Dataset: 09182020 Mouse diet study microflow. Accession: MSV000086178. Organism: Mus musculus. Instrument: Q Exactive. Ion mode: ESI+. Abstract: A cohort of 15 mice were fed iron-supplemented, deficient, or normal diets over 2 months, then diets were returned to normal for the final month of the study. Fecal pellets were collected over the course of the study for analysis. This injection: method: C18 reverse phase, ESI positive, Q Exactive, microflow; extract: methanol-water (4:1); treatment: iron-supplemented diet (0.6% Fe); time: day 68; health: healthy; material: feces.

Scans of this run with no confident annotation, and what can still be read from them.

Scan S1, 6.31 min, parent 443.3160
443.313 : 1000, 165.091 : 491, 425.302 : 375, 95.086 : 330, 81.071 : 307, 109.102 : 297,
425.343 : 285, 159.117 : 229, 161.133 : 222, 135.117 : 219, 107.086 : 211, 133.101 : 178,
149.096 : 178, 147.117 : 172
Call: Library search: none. No formula scored well. Small ions: 161.133 C12H17+, 159.117 C12H15+, 149.096 C10H13O+, 109.102 C8H13+, 107.086 C8H11+, 95.086 C7H11+, 81.071 C6H9+.

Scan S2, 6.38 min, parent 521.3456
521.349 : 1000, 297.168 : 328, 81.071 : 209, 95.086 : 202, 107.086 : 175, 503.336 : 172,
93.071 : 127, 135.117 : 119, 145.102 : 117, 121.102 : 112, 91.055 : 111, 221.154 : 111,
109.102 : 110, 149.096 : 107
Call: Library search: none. No formula scored well. Neutral losses: H2O to 503.336. Small ions: 149.096 C10H13O+, 109.102 C8H13+, 107.086 C8H11+, 93.071 C7H9+.

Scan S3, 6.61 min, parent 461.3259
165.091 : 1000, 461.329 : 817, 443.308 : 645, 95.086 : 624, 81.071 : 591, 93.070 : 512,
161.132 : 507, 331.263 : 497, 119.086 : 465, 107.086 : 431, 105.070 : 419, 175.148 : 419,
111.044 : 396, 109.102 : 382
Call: Tentative composition C28H45O5+. This scan alone may not settle the call.
Peaks:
81.071 C6H9+
93.070 C7H9+
95.086 C7H11+
105.070 C8H9+
107.086 C8H11+
109.102 C8H13+
111.044 C6H7O2+
119.086 C9H11+
161.132 C12H17+
165.091 C10H13O2+
175.148 C13H19+
331.263 C22H35O2+
461.329 C28H45O5+ (precursor)

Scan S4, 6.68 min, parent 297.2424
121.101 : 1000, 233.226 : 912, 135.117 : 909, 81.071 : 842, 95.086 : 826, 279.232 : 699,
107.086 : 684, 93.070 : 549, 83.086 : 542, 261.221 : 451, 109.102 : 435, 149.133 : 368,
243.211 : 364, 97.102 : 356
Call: Ion formula C18H33O3+; adduct and structure open.
Peaks:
81.071 C6H9+
83.086 C6H11+
93.070 C7H9+
95.086 C7H11+
97.102 C7H13+
107.086 C8H11+
109.102 C8H13+
149.133 C11H17+
233.226 C17H29+ loss of CH2O2 + H2O
243.211 C18H27+ loss of 3 H2O
261.221 C18H29O+ loss of 2 H2O
279.232 C18H31O2+ loss of H2O

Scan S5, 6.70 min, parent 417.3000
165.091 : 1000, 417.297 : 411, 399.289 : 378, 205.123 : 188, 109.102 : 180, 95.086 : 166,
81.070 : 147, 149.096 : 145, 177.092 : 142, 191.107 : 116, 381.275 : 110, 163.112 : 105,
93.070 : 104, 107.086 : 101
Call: Likely formula C26H40O4 ([M+H]+, ion C26H41O4+). Likely class: Prenol lipids.
Peaks:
81.070 C6H9+
93.070 C7H9+
95.086 C7H11+
107.086 C8H11+
109.102 C8H13+
149.096 C10H13O+
163.112 C11H15O+
165.091 C10H13O2+
177.092 C11H13O2+
191.107 C12H15O2+
205.123 C13H17O2+
417.297 C26H41O4+ (precursor)
Possible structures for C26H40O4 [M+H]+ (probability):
0.08 CC(=CCCCCC(C)C(=O)O)CCCC1(C)CCc2c(C)c(O)c(C)c(C)c2O1
0.05 CC(=CCCC(C)CCCC1(C)CCc2c(C)c(O)c(C)c(C)c2O1)CCC(=O)O (in silico)
0.87 not listed

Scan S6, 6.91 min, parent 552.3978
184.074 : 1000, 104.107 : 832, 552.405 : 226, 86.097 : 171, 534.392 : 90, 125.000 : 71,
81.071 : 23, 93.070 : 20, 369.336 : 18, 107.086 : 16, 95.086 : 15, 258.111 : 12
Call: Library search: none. No formula scored well. Small ions: 104.107 C5H14NO+, 86.097 C5H12N+. Possible markers: 104.107 (choline).

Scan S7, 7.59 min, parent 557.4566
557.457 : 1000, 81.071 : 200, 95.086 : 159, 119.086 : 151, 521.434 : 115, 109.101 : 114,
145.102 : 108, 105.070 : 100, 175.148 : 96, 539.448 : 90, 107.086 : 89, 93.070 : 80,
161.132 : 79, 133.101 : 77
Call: Tentative composition C36H61O4+.
Peaks:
81.071 C6H9+
93.070 C7H9+
95.086 C7H11+
105.070 C8H9+
107.086 C8H11+
109.101 C8H13+
119.086 C9H11+
161.132 C12H17+
175.148 C13H19+
539.448 C36H59O3+ loss of H2O
557.457 C36H61O4+ (precursor)

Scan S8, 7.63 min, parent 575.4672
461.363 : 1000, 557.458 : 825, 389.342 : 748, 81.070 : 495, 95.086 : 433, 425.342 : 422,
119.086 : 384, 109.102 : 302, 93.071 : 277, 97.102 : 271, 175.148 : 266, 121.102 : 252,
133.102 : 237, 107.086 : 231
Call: Tentative composition C36H63O5+. This spectrum alone may not be enough to confirm it.
Peaks:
81.070 C6H9+
93.071 C7H9+
95.086 C7H11+
97.102 C7H13+
107.086 C8H11+
109.102 C8H13+
119.086 C9H11+
175.148 C13H19+
389.342 C26H45O2+
461.363 C29H49O4+
557.458 C36H61O4+ loss of H2O

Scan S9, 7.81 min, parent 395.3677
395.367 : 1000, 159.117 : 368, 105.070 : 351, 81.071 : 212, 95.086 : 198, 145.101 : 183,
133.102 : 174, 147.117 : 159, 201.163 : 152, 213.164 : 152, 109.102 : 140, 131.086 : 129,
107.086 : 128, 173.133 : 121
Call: Likely formula C29H50O2 ([M+H-2H2O]+, ion C29H47+). Likely class: Steroids and steroid derivatives.
Peaks:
81.071 C6H9+
95.086 C7H11+
105.070 C8H9+
107.086 C8H11+
109.102 C8H13+
131.086 C10H11+
159.117 C12H15+
173.133 C13H17+
201.163 C15H21+
213.164 C16H21+
395.367 C29H47+ (precursor)

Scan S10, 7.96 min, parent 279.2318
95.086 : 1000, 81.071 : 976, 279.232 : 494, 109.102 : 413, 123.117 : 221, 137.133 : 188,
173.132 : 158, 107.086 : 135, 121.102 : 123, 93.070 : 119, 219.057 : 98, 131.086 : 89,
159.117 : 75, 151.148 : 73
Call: Probably FA 18:3, C18H30O2, as [M+H]+.
Peaks:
81.071 C6H9+
93.070 C7H9+
95.086 C7H11+
107.086 C8H11+
109.102 C8H13+
123.117 C9H15+
131.086 C10H11+
137.133 C10H17+
151.148 C11H19+
279.232 C18H31O2+ (precursor)

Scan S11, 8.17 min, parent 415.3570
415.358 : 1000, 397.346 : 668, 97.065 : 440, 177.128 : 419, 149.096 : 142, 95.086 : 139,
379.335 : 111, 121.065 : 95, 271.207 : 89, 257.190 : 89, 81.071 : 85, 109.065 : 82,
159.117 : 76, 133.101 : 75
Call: Likely formula C28H46O2 ([M+H]+, ion C28H47O2+). Likely class: Steroids and steroid derivatives.
Peaks:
81.071 C6H9+
95.086 C7H11+
97.065 C6H9O+
109.065 C7H9O+
121.065 C8H9O+
149.096 C10H13O+
159.117 C12H15+
177.128 C12H17O+
271.207 C19H27O+
415.358 C28H47O2+ (precursor)
Possible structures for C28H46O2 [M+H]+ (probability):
0.07 CC(C)C(C)CCC(C)C1CCC2C3C(O)C=C4CC(=O)CCC4(C)C3CCC12C (in silico)
0.07 CCC(C)CCCC(C)C1CCC2C3C(O)C=C4CC(=O)CCC4(C)C3CCC12C
0.86 not listed

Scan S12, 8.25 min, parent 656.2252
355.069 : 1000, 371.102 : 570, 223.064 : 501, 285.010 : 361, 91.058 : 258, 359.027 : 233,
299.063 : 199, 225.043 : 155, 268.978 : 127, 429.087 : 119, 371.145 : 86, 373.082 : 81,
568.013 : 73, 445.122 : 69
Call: Reads as siloxane background ion.

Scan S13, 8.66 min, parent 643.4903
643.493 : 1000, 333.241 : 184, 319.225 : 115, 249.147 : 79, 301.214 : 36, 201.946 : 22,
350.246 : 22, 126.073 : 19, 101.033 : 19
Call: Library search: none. Ranked ion formulas (unconfirmed): C38H68NaO6+ (score 0.11, explains 77%).

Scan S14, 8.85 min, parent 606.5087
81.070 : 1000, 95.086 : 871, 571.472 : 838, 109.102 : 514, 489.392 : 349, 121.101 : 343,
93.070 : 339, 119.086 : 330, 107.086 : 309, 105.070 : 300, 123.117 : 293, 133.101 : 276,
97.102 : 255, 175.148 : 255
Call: Likely formula C37H64O5 ([M+NH4]+, ion C37H68NO5+).
Peaks:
81.070 C6H9+
93.070 C7H9+
95.086 C7H11+
97.102 C7H13+
105.070 C8H9+
107.086 C8H11+
109.102 C8H13+
119.086 C9H11+
123.117 C9H15+
175.148 C13H19+
571.472 C37H63O4+ loss of H2O + NH3

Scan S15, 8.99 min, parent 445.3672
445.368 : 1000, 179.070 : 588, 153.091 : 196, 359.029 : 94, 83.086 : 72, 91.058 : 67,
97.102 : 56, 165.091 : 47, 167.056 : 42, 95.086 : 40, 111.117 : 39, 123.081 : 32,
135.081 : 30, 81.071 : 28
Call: Likely formula C29H48O3 ([M+H]+, ion C29H49O3+).
Peaks:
81.071 C6H9+
83.086 C6H11+
95.086 C7H11+
97.102 C7H13+
111.117 C8H15+
123.081 C8H11O+
135.081 C9H11O+
153.091 C9H13O2+
165.091 C10H13O2+
179.070 C10H11O3+
445.368 C29H49O3+ (precursor)
Possible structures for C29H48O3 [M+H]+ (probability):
0.27 Cc1c(C)c2c(c(C)c1O)C(=O)CC(C)(CCCC(C)CCCC(C)CCCC(C)C)O2
0.11 CC(=CC(=O)c1c(C)c(O)c(C)c(C)c1O)CCCC(C)CCCC(C)CCCC(C)C
0.06 Cc1c(C)c2c(c(C)c1O)CC(=O)C(C)(CCCC(C)CCCC(C)CCCC(C)C)O2
0.04 Cc1c(C)c2c(c(C=O)c1O)CCC(C)(CCCC(C)CCCC(C)CCCC(C)C)O2
0.04 Cc1c(O)c(C=O)c(C)c2c1CCC(C)(CCCC(C)CCCC(C)CCCC(C)C)O2
0.48 not listed

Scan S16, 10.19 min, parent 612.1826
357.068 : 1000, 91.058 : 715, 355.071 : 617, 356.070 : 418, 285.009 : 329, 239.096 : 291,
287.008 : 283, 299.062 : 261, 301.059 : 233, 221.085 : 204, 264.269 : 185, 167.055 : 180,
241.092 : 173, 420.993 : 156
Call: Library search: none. No formula scored well.
